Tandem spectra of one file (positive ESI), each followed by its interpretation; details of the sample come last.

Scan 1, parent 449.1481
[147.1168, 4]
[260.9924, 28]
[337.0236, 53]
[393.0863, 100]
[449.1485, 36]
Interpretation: Losses from the precursor: C4H8 to 393.0863. Candidate ion formulas, none certain: C19H31O8P2+ 0.32. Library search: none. RT = 305 s

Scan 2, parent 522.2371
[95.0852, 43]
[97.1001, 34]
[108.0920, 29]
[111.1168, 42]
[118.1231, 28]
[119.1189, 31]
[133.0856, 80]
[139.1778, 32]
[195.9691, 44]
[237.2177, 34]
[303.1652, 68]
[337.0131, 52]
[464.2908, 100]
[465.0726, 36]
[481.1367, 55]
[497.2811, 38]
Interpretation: Tentative composition C32H32N3O4+. This scan alone may not settle the call. RT = 303 s

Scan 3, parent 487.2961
[319.1093, 18] C17H20O4P+ (loss of C12H24)
[375.1719, 100] C21H28O4P+ (loss of C8H16)
[431.2344, 14] C25H36O4P+ (loss of C4H8)
Interpretation: Tentatively CC(C)(C)c1cc2c(c(C(C)(C)C)c1)OP(=O)(O)Oc1c(cc(C(C)(C)C)cc1C(C)(C)C)C2 (C29H43O4P, [M+H]+). Class: Organic phosphoric acids and derivatives. Estimated probability 0.54. RT = 337 s.
Chance of each structure for C29H43O4P [M+H]+: CC(C)(C)c1cc2c(c(C(C)(C)C)c1)OP(=O)(O)Oc1c(cc(C(C)(C)C)cc1C(C)(C)C)C2, p=0.54 | CC(C)(C)c1ccc2c(C(C)(C)C)c1Cc1c(C(C)(C)C)ccc(c1C(C)(C)C)OP(=O)(O)O2, p=0.04 | COP1(=O)Oc2c(cc(C(C)(C)C)cc2C(C)(C)C)-c2cc(C(C)(C)C)cc(C(C)(C)C)c2O1, p=0.04 | CC(C)(C)c1cc2c(c(C(C)(C)C)c1)Cc1c(cc(C(C)(C)C)cc1C(C)(C)C)OP(=O)(O)O2, p=0.04 | none of these, p=0.34

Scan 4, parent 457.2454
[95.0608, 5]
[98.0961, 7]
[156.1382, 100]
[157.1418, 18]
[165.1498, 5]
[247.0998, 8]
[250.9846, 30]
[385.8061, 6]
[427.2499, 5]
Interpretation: Low-mass fragments fit 156.1382 C9H18NO+, 98.0961 C6H12N+. No confident formula. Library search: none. RT = 320 s

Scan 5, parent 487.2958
[319.1091, 19] C17H20O4P+ (loss of C12H24)
[375.1718, 100] C21H28O4P+ (loss of C8H16)
[431.2344, 14] C25H36O4P+ (loss of C4H8)
Interpretation: Tentatively CC(C)(C)c1cc2c(c(C(C)(C)C)c1)OP(=O)(O)Oc1c(cc(C(C)(C)C)cc1C(C)(C)C)C2 (C29H43O4P, [M+H]+). Estimated probability 0.54. RT = 325 s.
Chance of each structure for C29H43O4P [M+H]+: CC(C)(C)c1cc2c(c(C(C)(C)C)c1)OP(=O)(O)Oc1c(cc(C(C)(C)C)cc1C(C)(C)C)C2, p=0.54 | CC(C)(C)c1ccc2c(C(C)(C)C)c1Cc1c(C(C)(C)C)ccc(c1C(C)(C)C)OP(=O)(O)O2, p=0.04 | COP1(=O)Oc2c(cc(C(C)(C)C)cc2C(C)(C)C)-c2cc(C(C)(C)C)cc(C(C)(C)C)c2O1, p=0.04 | CC(C)(C)c1cc2c(c(C(C)(C)C)c1)Cc1c(cc(C(C)(C)C)cc1C(C)(C)C)OP(=O)(O)O2, p=0.04 | none of these, p=0.34

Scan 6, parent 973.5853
[319.1092, 12] C17H20O4P+
[375.1718, 100] C21H28O4P+
[431.2344, 39] C25H36O4P+
[487.2970, 6] C29H44O4P+
Interpretation: Tentative composition C58H87O8P2+. Estimated probability 0.83. RT = 345 s.
Chance of each structure for C29H43O4P [2M+H]+: CC(C)(C)c1cc2c(c(C(C)(C)C)c1)OP(=O)(O)Oc1c(cc(C(C)(C)C)cc1C(C)(C)C)C2, p=0.30 | none of these, p=0.70

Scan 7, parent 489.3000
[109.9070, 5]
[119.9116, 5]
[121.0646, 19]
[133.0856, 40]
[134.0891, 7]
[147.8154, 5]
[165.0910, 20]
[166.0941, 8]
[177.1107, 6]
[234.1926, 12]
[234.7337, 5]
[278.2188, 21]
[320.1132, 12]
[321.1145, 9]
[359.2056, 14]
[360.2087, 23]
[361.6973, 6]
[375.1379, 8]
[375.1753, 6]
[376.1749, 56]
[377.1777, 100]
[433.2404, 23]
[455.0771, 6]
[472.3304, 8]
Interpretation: Low-mass fragments fit 165.0910 C10H13O2+, 133.0856 C6H13O3+, 121.0646 C8H9O+. No confident formula. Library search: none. RT = 360 s

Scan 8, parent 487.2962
[319.1089, 19] C17H20O4P+ (loss of C12H24)
[375.1716, 100] C21H28O4P+ (loss of C8H16)
[431.2341, 15] C25H36O4P+ (loss of C4H8)
Interpretation: Tentatively CC(C)(C)c1cc2c(c(C(C)(C)C)c1)OP(=O)(O)Oc1c(cc(C(C)(C)C)cc1C(C)(C)C)C2 (C29H43O4P, [M+H]+). Estimated probability 0.54. RT = 356 s.
Chance of each structure for C29H43O4P [M+H]+: CC(C)(C)c1cc2c(c(C(C)(C)C)c1)OP(=O)(O)Oc1c(cc(C(C)(C)C)cc1C(C)(C)C)C2, p=0.54 | CC(C)(C)c1ccc2c(C(C)(C)C)c1Cc1c(C(C)(C)C)ccc(c1C(C)(C)C)OP(=O)(O)O2, p=0.04 | COP1(=O)Oc2c(cc(C(C)(C)C)cc2C(C)(C)C)-c2cc(C(C)(C)C)cc(C(C)(C)C)c2O1, p=0.04 | CC(C)(C)c1cc2c(c(C(C)(C)C)c1)Cc1c(cc(C(C)(C)C)cc1C(C)(C)C)OP(=O)(O)O2, p=0.04 | none of these, p=0.34

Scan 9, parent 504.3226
[217.0987, 2]
[319.1090, 5] C17H20O4P+ (loss of C12H27N)
[375.1720, 100] C21H28O4P+ (loss of C8H19N)
[431.2344, 70] C25H36O4P+ (loss of C4H11N)
[487.2971, 20] C29H44O4P+ (loss of NH3)
Interpretation: Tentative composition C29H47NO4P+. Estimated probability 0.59. RT = 317 s.
Chance of each structure for C29H43O4P [M+NH4]+: CC(C)(C)c1cc2c(c(C(C)(C)C)c1)OP(=O)(O)Oc1c(cc(C(C)(C)C)cc1C(C)(C)C)C2, p=0.47 | none of these, p=0.53

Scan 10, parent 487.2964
[319.1088, 19] C17H20O4P+ (loss of C12H24)
[375.1715, 100] C21H28O4P+ (loss of C8H16)
[431.2339, 14] C25H36O4P+ (loss of C4H8)
Interpretation: Tentatively CC(C)(C)c1cc2c(c(C(C)(C)C)c1)OP(=O)(O)Oc1c(cc(C(C)(C)C)cc1C(C)(C)C)C2 (C29H43O4P, [M+H]+). Estimated probability 0.54. RT = 347 s.
Chance of each structure for C29H43O4P [M+H]+: CC(C)(C)c1cc2c(c(C(C)(C)C)c1)OP(=O)(O)Oc1c(cc(C(C)(C)C)cc1C(C)(C)C)C2, p=0.54 | CC(C)(C)c1ccc2c(C(C)(C)C)c1Cc1c(C(C)(C)C)ccc(c1C(C)(C)C)OP(=O)(O)O2, p=0.04 | COP1(=O)Oc2c(cc(C(C)(C)C)cc2C(C)(C)C)-c2cc(C(C)(C)C)cc(C(C)(C)C)c2O1, p=0.04 | CC(C)(C)c1cc2c(c(C(C)(C)C)c1)Cc1c(cc(C(C)(C)C)cc1C(C)(C)C)OP(=O)(O)O2, p=0.04 | none of these, p=0.34

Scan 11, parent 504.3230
[319.1088, 5] C17H20O4P+ (loss of C12H27N)
[375.1717, 100] C21H28O4P+ (loss of C8H19N)
[431.2339, 71] C25H36O4P+ (loss of C4H11N)
[487.2965, 21] C29H44O4P+ (loss of NH3)
Interpretation: Tentative composition C29H47NO4P+. Estimated probability 0.59. RT = 347 s.
Chance of each structure for C29H43O4P [M+NH4]+: CC(C)(C)c1cc2c(c(C(C)(C)C)c1)OP(=O)(O)Oc1c(cc(C(C)(C)C)cc1C(C)(C)C)C2, p=0.47 | none of these, p=0.53

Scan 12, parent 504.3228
[319.1090, 5] C17H20O4P+ (loss of C12H27N)
[375.1721, 100] C21H28O4P+ (loss of C8H19N)
[431.2348, 70] C25H36O4P+ (loss of C4H11N)
[487.2974, 21] C29H44O4P+ (loss of NH3)
Interpretation: Tentative composition C29H47NO4P+. Estimated probability 0.59. RT = 336 s.
Chance of each structure for C29H43O4P [M+NH4]+: CC(C)(C)c1cc2c(c(C(C)(C)C)c1)OP(=O)(O)Oc1c(cc(C(C)(C)C)cc1C(C)(C)C)C2, p=0.47 | none of these, p=0.53

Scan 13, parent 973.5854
[263.0135, 4]
[319.0621, 9]
[375.1392, 50]
[431.1606, 40]
[487.2158, 100] C27H37O4P2+
Interpretation: Tentative composition C58H87O8P2+. This scan alone may not settle the call. Estimated probability 0.82. RT = 354 s.
Chance of each structure for C29H43O4P [2M+H]+: CC(C)(C)c1cc2c(c(C(C)(C)C)c1)OP(=O)(O)Oc1c(cc(C(C)(C)C)cc1C(C)(C)C)C2, p=0.30 | none of these, p=0.70

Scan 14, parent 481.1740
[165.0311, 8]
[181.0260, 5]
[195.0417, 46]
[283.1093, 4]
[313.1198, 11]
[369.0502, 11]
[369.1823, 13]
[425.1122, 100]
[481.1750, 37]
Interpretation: Losses from the precursor: C4H8 to 425.1122. Candidate ion formulas, none certain: C20H35O9P2+ 0.49; C25H31NaO6P+ 0.22. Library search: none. RT = 308 s

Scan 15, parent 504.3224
[217.0985, 5] C10H18O3P+
[319.1093, 5] C17H20O4P+ (loss of C12H27N)
[375.1718, 100] C21H28O4P+ (loss of C8H19N)
[431.2344, 74] C25H36O4P+ (loss of C4H11N)
[447.1700, 2]
[448.1732, 4]
[487.2968, 21] C29H44O4P+ (loss of NH3)
Interpretation: Tentative composition C29H47NO4P+. Estimated probability 0.59. RT = 325 s.
Chance of each structure for C29H43O4P [M+NH4]+: CC(C)(C)c1cc2c(c(C(C)(C)C)c1)OP(=O)(O)Oc1c(cc(C(C)(C)C)cc1C(C)(C)C)C2, p=0.47 | none of these, p=0.53

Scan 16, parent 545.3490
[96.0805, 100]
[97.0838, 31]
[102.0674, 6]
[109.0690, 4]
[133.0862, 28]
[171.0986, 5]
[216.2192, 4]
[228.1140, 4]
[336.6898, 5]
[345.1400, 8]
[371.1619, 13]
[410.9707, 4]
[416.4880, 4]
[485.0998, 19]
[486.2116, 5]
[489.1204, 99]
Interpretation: Tentative composition C31H50N2O4P+. This ion alone may not settle the call. Much of the strong signal is not assigned to this ion. RT = 304 s

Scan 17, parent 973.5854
[319.1091, 14] C17H20O4P+
[375.1718, 100] C21H28O4P+
[431.2343, 35] C25H36O4P+
[487.2969, 5] C29H44O4P+
Interpretation: Tentative composition C58H87O8P2+. Estimated probability 0.83. RT = 354 s.
Chance of each structure for C29H43O4P [2M+H]+: CC(C)(C)c1cc2c(c(C(C)(C)C)c1)OP(=O)(O)Oc1c(cc(C(C)(C)C)cc1C(C)(C)C)C2, p=0.30 | none of these, p=0.70

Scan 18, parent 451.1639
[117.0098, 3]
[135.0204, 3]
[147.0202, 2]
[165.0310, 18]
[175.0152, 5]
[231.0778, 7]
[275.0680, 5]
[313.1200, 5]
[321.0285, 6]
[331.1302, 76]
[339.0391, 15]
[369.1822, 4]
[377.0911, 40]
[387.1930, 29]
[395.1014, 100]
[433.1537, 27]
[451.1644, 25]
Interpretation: Losses from the precursor: H2O to 433.1537, C4H8 to 395.1014. Candidate ion formulas, none certain: C19H33O8P2+ 0.63. Top candidate: [M+H]+ of C19H32O8P2. Under C19H33O8P2+: fragment formulas: 433.1537 C19H31O7P2+, 395.1014 C15H25O8P2+, 377.0911 C15H23O7P2+, 369.1822 C19H30O5P+, 339.0391 C11H17O8P2+, 321.0285 C11H15O7P2+, 313.1200 C15H22O5P+, 231.0778 C10H16O4P+, 175.0152 C6H8O4P+, 165.0310 C5H10O4P+. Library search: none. RT = 319 s

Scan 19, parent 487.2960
[319.1093, 18] C17H20O4P+ (loss of C12H24)
[375.1720, 100] C21H28O4P+ (loss of C8H16)
[431.2347, 14] C25H36O4P+ (loss of C4H8)
Interpretation: Tentatively CC(C)(C)c1cc2c(c(C(C)(C)C)c1)OP(=O)(O)Oc1c(cc(C(C)(C)C)cc1C(C)(C)C)C2 (C29H43O4P, [M+H]+). Estimated probability 0.54. RT = 309 s.
Chance of each structure for C29H43O4P [M+H]+: CC(C)(C)c1cc2c(c(C(C)(C)C)c1)OP(=O)(O)Oc1c(cc(C(C)(C)C)cc1C(C)(C)C)C2, p=0.54 | CC(C)(C)c1ccc2c(C(C)(C)C)c1Cc1c(C(C)(C)C)ccc(c1C(C)(C)C)OP(=O)(O)O2, p=0.04 | COP1(=O)Oc2c(cc(C(C)(C)C)cc2C(C)(C)C)-c2cc(C(C)(C)C)cc(C(C)(C)C)c2O1, p=0.04 | CC(C)(C)c1cc2c(c(C(C)(C)C)c1)Cc1c(cc(C(C)(C)C)cc1C(C)(C)C)OP(=O)(O)O2, p=0.04 | none of these, p=0.34

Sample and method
MS platform: LTQ Velos ETD
Study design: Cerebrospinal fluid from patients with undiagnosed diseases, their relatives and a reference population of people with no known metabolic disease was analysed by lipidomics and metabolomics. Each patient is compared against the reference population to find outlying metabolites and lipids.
Run type: pooled QC
Method: LC-MS/MS lipidomics, positive mode
Title: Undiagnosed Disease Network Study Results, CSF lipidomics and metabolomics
